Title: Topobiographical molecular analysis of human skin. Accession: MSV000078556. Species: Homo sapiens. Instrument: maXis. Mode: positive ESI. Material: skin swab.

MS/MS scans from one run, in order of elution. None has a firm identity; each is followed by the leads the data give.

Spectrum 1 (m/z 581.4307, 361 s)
99.081:11 C6H11O+
105.069:10 C8H9+
115.076:8 C6H11O2+
117.091:13 C6H13O2+
157.122:100 C9H17O2+
158.127:12
175.133:18 C9H19O3+
176.138:7
189.105:8
215.162:48 C12H23O3+
233.174:10 C12H25O4+
273.202:11 C15H29O4+
578.141:8
579.354:8
Call: Ion C30H61O10+, likely [M+H]+ of C30H60O10; structure open. Class: Organooxygen compounds.
Structure candidates, most likely first: C=CCOCC(C)OCC(C)OCC(C)OCC(C)OCC(C)OCC(C)OCC(C)OCC(C)OCC(C)O as [M+H]+ (in silico): 0.13; C=CCOC(C)COC(C)COC(C)COC(C)COC(C)COC(C)COC(C)COC(C)COC(C)CO as [M+H]+ (in silico): 0.04; PPG (10), CC(O)COC(C)COC(C)COC(C)COC(C)COC(C)COC(C)COC(C)COC(C)COC(C)CO as [M+H-H2O]+: 0.03; not listed: 0.80

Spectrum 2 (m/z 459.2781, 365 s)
95.049:11 C6H7O+
105.027:11
135.079:24 C9H11O+
163.075:23 C10H11O2+
173.095:11 C12H13O+
175.112:10 C12H15O+
191.105:100 C12H15O2+
192.109:14
253.143:10 C14H21O4+
309.202:27 C18H29O4+
310.050:15
323.165:22
328.053:9
414.070:17
Call: Tentative composition C27H39O6+. This scan alone may not settle the call.
Structure candidates for C27H38O6 [M+H]+, most likely first: CCCCOCCOCC(O)COc1ccc(C(C)(C)c2ccc(OCC3CO3)cc2)cc1: 0.35; not listed: 0.65

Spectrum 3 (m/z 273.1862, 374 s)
109.102:8 C8H13+
129.071:9
141.067:13
142.078:5
159.126:6
182.109:7
197.131:25 C15H17+ (loss of C3H8O2)
212.157:6
225.126:19 C16H17O+ (loss of C2H8O)
226.126:10
240.143:4
255.172:38 C18H23O+ (loss of H2O)
256.177:11
273.183:100 C18H25O2+ (precursor)
Call: Tentatively Galaxolidone, CC1COC(=O)c2cc3c(cc21)C(C)(C)C(C)C3(C)C (C18H24O2, [M+H]+).
Structure candidates for C18H24O2 [M+H]+, most likely first: Galaxolidone, CC1COC(=O)c2cc3c(cc21)C(C)(C)C(C)C3(C)C: 0.52; not listed: 0.48

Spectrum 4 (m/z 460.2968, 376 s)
133.086:7 C6H13O3+
177.111:6 C8H17O4+
194.122:3
195.123:10 C8H19O5+
196.124:3
247.153:3
257.245:4 C16H33O2+
361.732:4
363.310:100 C20H43O5+ (loss of H3NO3S)
364.313:28
365.329:4
380.334:7
423.312:5
458.351:4
Call: [M+NH4]+ of C20H42O8S; a weak lead is CCCCCCCCCCCCOCCOCCOCCOCCOS(=O)(=O)O or something close to it. Class: Organic sulfuric acids and derivatives.
Structure candidates for C20H42O8S [M+NH4]+, most likely first: CCCCCCCCCCCCOCCOCCOCCOCCOS(=O)(=O)O: 0.60; not listed: 0.40

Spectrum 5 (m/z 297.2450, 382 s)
109.101:10 C8H13+
123.120:9
141.127:19 C9H17O+
161.096:8 C11H13O+
169.158:26 C11H21O+
183.137:100 C11H19O2+
184.140:10
187.171:8
233.225:9 C17H29+ (loss of CH2O2 + H2O)
251.236:38 C17H31O+ (loss of CH2O2)
252.239:13
257.246:36
261.218:9 C18H29O+ (loss of 2 H2O)
279.231:16 C18H31O2+ (loss of H2O)
Call: Ion C18H33O3+, likely [M+H]+ of C18H32O3; structure open.

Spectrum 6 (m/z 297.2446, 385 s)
109.101:29 C8H13+
121.100:24 C9H13+
135.116:26 C10H15+
141.127:18 C9H17O+
153.126:100 C10H17O+
161.097:72 C11H13O+
183.137:19 C11H19O2+
233.226:54 C17H29+ (loss of CH2O2 + H2O)
243.210:22 C18H27+ (loss of 3 H2O)
251.235:37 C17H31O+ (loss of CH2O2)
257.245:48
261.218:42 C18H29O+ (loss of 2 H2O)
279.230:99 C18H31O2+ (loss of H2O)
280.232:31
Call: Tentative composition C18H33O3+. This scan alone may not settle the call.

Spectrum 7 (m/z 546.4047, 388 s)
121.063:13 C8H9O+
133.086:27
177.111:29
189.127:17 C13H17O+
291.231:19 C19H31O2+
403.233:29 C20H35O8+
407.334:13 C22H47O6+
451.360:13 C24H51O7+ (loss of C5H5NO)
464.277:13
465.246:13
468.387:14
529.373:100 C29H53O8+ (loss of NH3)
530.377:27
546.399:98 C29H56NO8+ (precursor)
Call: Tentative composition C29H56NO8+. This scan alone may not settle the call.

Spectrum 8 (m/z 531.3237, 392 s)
133.086:20 C6H13O3+
177.111:18 C8H17O4+
203.025:9
211.167:8 C13H23O2+
224.112:9
257.247:20 C16H33O2+
283.171:50
301.269:13 C18H37O3+
341.248:10
370.236:11
451.362:100 C24H51O7+ (loss of SO3)
452.368:30
453.362:9
529.348:47
Call: [M+H]+ of C24H50O10S; a weak lead is CCCCCCCCCCCCOCCOCCOCCOCCOCCOCCOS(=O)(=O)O or something close to it. Class: Organic sulfuric acids and derivatives. This scan alone may not settle the call.
Structure candidates for C24H50O10S [M+H]+, most likely first: CCCCCCCCCCCCOCCOCCOCCOCCOCCOCCOS(=O)(=O)O: 0.60; not listed: 0.40
